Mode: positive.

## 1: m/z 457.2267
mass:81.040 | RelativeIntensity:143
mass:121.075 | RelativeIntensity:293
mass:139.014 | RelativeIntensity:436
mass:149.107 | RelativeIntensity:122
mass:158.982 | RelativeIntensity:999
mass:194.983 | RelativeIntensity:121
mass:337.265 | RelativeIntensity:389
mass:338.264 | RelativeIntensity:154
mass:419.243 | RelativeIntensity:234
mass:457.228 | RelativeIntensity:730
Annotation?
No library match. Formula: undetermined. Low-mass fragments fit 149.107 C9H13N2+, 139.014 C5H3N2O3+. It comes off at 382 s.

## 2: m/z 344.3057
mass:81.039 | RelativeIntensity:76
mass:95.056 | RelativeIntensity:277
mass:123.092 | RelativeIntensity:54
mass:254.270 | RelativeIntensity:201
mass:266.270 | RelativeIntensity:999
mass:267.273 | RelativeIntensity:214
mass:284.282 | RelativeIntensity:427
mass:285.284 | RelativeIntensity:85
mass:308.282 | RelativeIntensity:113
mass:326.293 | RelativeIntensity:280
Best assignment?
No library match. Formula: undetermined. Mass differences fit H2O to 326.293. Low-mass fragments fit 123.092 C7H11N2+. It comes off at 332 s.

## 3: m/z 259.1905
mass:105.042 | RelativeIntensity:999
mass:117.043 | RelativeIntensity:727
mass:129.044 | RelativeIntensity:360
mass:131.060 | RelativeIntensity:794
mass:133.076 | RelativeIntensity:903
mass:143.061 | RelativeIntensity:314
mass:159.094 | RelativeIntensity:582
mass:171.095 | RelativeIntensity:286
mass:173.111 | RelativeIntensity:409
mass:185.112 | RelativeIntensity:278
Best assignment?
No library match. Formula: undetermined. Low-mass fragments fit 133.076 C8H9N2+, 131.060 C8H7N2+, 129.044 C8H5N2+. It comes off at 289 s.

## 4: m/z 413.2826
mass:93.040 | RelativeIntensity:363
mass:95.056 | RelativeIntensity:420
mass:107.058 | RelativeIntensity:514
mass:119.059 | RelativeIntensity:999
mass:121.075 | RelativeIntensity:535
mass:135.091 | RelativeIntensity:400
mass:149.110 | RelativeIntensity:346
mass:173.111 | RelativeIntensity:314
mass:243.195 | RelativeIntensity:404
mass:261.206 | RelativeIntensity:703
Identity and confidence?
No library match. Formula: undetermined. Low-mass fragments fit 135.091 C8H11N2+. It comes off at 271 s.

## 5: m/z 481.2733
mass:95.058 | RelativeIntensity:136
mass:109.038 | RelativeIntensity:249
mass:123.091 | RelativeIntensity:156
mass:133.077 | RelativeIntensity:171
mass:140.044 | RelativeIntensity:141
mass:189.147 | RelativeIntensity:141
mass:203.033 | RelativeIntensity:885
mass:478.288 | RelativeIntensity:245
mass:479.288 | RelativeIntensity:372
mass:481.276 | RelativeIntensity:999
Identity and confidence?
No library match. Formula: undetermined. Low-mass fragments fit 123.091 C7H11N2+. It comes off at 259 s.

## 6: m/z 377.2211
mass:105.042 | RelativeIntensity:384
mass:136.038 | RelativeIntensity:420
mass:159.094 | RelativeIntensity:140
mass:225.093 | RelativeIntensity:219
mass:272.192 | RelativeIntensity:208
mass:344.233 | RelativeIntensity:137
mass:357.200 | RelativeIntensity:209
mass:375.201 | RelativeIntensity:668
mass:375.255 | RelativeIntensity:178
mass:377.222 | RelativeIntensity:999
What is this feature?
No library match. Formula: undetermined. It comes off at 222 s.

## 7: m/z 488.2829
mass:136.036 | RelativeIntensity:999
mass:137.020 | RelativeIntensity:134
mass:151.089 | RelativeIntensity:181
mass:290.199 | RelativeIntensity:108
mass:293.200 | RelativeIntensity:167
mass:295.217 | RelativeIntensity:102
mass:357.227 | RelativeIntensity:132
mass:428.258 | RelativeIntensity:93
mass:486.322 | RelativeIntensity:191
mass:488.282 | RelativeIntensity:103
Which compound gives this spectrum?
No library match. Formula: undetermined. It comes off at 246 s.

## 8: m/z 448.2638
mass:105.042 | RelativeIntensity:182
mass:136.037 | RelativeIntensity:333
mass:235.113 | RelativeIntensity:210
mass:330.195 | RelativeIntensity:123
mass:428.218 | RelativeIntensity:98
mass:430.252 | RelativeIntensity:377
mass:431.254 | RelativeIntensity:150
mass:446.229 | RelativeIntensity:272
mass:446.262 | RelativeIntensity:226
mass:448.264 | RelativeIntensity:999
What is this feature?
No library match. Formula: undetermined. Mass differences fit H2O to 430.252. It comes off at 208 s.

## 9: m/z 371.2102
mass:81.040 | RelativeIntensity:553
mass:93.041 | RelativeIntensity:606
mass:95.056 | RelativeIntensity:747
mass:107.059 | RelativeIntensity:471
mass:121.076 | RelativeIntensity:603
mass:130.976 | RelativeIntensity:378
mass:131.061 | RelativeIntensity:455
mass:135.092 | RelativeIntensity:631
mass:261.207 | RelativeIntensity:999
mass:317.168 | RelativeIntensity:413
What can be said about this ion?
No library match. Formula: undetermined. Low-mass fragments fit 131.061 C8H7N2+, 121.076 C7H9N2+. It comes off at 329 s.

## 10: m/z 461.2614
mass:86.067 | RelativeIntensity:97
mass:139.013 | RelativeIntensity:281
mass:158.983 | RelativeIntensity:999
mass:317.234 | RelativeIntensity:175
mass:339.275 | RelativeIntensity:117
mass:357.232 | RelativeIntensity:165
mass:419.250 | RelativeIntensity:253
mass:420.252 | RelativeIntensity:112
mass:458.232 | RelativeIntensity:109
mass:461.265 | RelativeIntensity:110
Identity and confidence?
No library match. Formula: undetermined. Mass differences fit C2H2O to 419.250. It comes off at 380 s.

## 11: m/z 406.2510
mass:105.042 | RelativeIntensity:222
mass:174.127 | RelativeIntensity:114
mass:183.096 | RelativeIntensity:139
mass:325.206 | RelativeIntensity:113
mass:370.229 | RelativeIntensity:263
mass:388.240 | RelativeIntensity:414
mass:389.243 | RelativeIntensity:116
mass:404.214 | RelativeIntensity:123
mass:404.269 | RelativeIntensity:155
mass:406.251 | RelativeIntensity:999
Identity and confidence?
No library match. Formula: undetermined. Mass differences fit H2O to 388.240, 2 H2O to 370.229. Low-mass fragments fit 174.127 C12H16N+. It comes off at 211 s.

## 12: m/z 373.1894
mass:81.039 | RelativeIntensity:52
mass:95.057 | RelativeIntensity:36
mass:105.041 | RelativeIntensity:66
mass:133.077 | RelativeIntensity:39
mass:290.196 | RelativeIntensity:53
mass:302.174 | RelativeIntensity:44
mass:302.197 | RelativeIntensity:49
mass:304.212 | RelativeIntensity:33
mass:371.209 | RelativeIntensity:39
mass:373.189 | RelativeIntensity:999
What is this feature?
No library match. Formula: undetermined. It comes off at 267 s.

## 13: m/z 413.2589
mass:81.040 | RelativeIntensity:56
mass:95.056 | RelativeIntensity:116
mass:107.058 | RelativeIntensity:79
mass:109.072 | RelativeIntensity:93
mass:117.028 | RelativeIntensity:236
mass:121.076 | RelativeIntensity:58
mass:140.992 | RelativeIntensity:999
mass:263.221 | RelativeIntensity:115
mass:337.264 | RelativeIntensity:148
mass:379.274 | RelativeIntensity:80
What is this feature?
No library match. Formula: undetermined. Low-mass fragments fit 121.076 C7H9N2+. It comes off at 367 s.

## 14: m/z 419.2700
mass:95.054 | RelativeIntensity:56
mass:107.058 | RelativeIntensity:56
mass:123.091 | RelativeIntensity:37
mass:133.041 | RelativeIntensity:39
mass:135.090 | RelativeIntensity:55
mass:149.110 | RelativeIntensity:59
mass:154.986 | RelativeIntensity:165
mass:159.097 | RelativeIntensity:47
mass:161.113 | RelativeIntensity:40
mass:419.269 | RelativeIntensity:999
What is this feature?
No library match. Formula: undetermined. Low-mass fragments fit 123.091 C7H11N2+. It comes off at 367 s.

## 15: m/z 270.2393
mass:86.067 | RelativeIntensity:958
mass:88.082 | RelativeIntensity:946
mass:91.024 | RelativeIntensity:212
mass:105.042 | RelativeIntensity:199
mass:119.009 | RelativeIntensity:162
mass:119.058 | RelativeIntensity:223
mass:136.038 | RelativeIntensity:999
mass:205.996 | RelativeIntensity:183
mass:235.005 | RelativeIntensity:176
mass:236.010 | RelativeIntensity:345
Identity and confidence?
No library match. Formula: undetermined. It comes off at 196 s.

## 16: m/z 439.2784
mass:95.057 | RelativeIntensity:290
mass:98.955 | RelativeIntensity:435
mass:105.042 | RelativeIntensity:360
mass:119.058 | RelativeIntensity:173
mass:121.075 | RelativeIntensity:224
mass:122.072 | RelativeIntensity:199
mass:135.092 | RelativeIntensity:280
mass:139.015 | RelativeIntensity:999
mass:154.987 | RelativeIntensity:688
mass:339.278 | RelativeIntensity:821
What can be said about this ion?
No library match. Formula: undetermined. Low-mass fragments fit 135.092 C8H11N2+. It comes off at 328 s.

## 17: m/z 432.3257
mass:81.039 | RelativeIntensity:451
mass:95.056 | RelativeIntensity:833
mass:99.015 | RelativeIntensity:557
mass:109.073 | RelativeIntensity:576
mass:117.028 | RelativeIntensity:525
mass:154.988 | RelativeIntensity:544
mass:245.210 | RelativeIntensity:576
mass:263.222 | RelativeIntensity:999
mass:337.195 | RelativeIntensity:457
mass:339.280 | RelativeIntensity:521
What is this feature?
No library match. Formula: undetermined. It comes off at 322 s.

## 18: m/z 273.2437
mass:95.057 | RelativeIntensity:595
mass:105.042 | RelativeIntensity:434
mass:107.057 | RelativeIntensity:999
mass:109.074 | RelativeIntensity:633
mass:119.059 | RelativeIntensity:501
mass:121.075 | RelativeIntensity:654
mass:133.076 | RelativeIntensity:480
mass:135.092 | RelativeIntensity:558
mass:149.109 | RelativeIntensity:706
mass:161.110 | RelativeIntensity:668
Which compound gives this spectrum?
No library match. Formula: undetermined. It comes off at 350 s.

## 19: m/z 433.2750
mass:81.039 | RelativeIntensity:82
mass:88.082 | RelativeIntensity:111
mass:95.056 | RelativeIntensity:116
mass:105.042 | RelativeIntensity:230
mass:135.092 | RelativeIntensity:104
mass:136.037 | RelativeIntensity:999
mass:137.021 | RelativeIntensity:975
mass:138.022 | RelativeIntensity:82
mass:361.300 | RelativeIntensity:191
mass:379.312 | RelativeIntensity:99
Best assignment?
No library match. Formula: undetermined. Low-mass fragments fit 135.092 C8H11N2+. It comes off at 268 s.

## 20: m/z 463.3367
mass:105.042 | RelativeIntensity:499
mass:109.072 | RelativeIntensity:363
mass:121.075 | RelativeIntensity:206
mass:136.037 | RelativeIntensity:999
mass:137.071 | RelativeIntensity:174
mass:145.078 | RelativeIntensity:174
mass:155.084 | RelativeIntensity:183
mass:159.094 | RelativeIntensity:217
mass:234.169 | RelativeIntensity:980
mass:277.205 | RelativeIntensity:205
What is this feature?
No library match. Formula: undetermined. Low-mass fragments fit 137.071 C7H9N2O+, 121.075 C7H9N2+. It comes off at 246 s.

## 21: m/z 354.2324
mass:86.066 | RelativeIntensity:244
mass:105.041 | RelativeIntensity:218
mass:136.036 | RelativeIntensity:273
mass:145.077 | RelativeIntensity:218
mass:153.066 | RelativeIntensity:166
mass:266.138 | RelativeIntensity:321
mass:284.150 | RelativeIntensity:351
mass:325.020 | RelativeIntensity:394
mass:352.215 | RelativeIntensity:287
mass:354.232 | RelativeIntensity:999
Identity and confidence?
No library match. Formula: undetermined. It comes off at 235 s.

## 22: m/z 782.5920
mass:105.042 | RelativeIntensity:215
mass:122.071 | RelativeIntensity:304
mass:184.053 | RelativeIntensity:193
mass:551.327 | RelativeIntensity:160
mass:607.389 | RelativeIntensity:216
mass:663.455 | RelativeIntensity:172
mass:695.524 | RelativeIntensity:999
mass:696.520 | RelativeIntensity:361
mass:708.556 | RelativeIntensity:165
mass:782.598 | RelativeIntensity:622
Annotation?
Tentative composition C48H80NO7+. Estimated probability 0.51. It comes off at 508 s.
Fragment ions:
  782.598 C48H80NO7+ precursor
  708.556 C45H74NO5+ (loss of C3H6O2)
  696.520 C43H70NO6+ (loss of C5H10O)
  695.524 C44H71O6+ (loss of C4H9NO)
  184.053 C12H8O2+•

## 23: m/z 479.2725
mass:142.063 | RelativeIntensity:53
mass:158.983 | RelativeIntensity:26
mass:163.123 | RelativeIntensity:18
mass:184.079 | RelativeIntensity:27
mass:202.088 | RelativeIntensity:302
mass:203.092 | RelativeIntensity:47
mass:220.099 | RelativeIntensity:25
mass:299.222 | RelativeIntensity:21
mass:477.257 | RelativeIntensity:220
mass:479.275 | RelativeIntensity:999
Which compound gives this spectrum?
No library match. Formula: undetermined. Low-mass fragments fit 163.123 C10H15N2+. It comes off at 339 s.

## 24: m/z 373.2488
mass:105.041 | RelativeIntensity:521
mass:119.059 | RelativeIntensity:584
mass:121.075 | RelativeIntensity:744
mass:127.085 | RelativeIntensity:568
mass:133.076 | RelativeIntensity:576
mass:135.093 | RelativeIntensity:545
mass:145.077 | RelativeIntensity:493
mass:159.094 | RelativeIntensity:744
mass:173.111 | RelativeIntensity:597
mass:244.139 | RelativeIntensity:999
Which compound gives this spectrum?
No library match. Formula: undetermined. Low-mass fragments fit 133.076 C8H9N2+, 121.075 C7H9N2+. It comes off at 220 s.

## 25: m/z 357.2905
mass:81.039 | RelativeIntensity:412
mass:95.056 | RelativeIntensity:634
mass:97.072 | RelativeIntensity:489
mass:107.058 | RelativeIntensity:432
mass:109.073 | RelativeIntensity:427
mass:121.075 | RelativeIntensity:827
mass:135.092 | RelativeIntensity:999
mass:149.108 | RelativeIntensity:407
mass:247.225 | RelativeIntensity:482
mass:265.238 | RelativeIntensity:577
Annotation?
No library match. Formula: undetermined. It comes off at 360 s.

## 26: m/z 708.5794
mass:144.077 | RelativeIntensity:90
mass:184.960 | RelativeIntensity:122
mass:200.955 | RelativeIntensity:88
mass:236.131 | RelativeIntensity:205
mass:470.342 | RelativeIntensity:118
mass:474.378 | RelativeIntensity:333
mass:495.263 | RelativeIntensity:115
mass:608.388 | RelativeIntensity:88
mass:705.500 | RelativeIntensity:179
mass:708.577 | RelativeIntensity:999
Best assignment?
Tentative composition C42H78NO7+. It comes off at 529 s.

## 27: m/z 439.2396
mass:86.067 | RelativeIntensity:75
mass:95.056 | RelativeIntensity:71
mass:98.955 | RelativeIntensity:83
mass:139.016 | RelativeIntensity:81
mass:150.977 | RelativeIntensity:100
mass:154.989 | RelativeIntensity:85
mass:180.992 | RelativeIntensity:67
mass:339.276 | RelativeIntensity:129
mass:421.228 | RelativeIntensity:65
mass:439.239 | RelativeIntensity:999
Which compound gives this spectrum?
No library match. Formula: undetermined. Mass differences fit H2O to 421.228. It comes off at 348 s.

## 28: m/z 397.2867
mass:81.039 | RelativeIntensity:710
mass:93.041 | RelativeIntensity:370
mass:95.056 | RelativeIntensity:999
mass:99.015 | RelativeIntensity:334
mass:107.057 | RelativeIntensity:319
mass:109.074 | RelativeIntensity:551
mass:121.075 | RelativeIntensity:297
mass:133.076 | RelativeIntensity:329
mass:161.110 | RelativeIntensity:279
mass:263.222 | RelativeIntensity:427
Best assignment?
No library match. Formula: undetermined. Low-mass fragments fit 133.076 C8H9N2+. It comes off at 320 s.

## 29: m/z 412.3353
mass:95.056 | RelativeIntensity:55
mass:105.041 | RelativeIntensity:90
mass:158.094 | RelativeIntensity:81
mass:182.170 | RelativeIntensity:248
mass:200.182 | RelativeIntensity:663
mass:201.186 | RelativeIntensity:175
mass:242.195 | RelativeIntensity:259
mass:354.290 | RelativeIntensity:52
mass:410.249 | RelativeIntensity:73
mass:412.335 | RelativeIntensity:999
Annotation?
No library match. Formula: undetermined. It comes off at 250 s.

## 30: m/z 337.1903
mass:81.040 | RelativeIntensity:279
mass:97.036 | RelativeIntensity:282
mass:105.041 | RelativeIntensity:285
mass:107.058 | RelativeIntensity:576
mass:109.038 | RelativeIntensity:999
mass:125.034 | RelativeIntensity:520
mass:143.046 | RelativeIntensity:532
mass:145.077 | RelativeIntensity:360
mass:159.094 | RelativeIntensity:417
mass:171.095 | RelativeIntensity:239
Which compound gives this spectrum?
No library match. Formula: undetermined. Low-mass fragments fit 125.034 C5H5N2O2+. It comes off at 234 s.

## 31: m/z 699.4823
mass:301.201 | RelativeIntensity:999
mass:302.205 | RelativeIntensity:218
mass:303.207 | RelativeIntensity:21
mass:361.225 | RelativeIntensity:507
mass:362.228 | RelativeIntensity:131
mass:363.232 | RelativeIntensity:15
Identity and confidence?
Tentative composition C39H70O8P+. The selected precursor is its M+2 isotope peak. Estimated probability 0.55. It comes off at 336 s.

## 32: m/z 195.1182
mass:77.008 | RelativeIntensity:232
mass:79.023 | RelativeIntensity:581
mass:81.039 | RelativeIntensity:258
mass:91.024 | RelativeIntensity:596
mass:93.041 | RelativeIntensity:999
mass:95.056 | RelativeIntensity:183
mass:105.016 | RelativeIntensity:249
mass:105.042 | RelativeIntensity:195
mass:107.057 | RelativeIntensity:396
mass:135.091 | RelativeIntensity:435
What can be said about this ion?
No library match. Formula: undetermined. It comes off at 217 s.

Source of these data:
Species named by the depositors: Several mushrooms species
Mass spectrometer: impact HD
Extract: methanol
Material: mushroom fruiting body tissue
Setting: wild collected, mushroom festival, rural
Dataset: Mount Pisgah Mushrooms 2019 Samples
